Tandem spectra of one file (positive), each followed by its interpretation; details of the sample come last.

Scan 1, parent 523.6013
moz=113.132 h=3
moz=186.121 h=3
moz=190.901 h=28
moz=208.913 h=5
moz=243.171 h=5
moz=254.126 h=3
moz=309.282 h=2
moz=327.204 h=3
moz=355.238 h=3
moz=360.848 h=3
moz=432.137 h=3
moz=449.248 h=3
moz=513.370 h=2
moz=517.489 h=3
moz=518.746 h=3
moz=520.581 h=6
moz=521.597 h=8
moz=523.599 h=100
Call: Fragments with one fitting formula: 113.132 C8H17+. Retention 564 s.

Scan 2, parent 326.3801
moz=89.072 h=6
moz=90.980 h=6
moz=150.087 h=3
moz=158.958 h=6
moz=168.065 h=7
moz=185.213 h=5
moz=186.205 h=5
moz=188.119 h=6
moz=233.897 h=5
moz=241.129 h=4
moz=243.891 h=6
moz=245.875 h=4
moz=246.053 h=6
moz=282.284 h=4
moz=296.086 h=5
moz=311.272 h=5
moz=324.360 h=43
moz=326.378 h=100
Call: Best ion formula, uncertain: C22H48N+. A better scan would help confirm this. Retention 560 s.

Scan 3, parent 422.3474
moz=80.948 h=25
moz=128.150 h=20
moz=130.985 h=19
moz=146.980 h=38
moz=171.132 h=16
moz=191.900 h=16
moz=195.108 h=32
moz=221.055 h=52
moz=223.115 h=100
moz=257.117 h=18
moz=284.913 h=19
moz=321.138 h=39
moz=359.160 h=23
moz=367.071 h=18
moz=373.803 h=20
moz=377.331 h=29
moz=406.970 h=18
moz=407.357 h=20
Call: Best ion formula, uncertain: C22H48NO6+. This spectrum alone may not be enough to confirm it. Retention 572 s.

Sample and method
MS platform: maXis
Study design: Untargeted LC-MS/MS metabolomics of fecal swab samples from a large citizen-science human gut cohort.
Run details: run type: blank
Project: AmericanGut3K dataset
Accession: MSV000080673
